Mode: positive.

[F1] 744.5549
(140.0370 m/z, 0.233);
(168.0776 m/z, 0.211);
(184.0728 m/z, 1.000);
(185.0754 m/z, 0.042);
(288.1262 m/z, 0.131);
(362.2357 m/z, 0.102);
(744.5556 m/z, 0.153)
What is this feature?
Best ion formula, uncertain: C41H79NO8P+. Retention time: 24.5 min.
Peaks: 744.5556 C41H79NO8P+ (precursor) | 184.0728 C5H15NO4P+ | 168.0776 C5H15NO3P+

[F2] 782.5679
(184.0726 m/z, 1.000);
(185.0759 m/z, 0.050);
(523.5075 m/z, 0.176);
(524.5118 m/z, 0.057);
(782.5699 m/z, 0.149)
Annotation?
C44H81NO8P+; most likely C44H80NO8P as [M+H]+. No structure assigned. Retention time: 24.2 min.
Peaks: 782.5699 C44H81NO8P+ (precursor) | 523.5075 C34H67O3+ | 184.0726 C5H15NO4P+

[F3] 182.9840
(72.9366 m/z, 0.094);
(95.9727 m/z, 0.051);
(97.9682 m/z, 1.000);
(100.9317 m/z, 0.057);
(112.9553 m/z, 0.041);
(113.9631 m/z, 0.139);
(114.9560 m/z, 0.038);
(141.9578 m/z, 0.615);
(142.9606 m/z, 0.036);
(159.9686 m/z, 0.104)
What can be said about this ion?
Reads as inorganic or metal-containing ion. Retention time: 23.6 min.

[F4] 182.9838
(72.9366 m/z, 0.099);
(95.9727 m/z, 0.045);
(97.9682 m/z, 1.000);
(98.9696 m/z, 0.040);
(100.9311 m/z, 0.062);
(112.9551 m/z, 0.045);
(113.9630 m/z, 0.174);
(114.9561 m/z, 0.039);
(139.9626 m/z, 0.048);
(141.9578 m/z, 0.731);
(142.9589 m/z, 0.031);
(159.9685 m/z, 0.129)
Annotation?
Reads as inorganic or metal-containing ion. Retention time: 23.6 min.

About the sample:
Organism or sample type: Dendrilla (sponge)
Extract: dichloromethane-methanol (1:1)
Method: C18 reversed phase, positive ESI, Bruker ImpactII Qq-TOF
Setting: Solomon Islands
Material: frozen sponge tissue
Study: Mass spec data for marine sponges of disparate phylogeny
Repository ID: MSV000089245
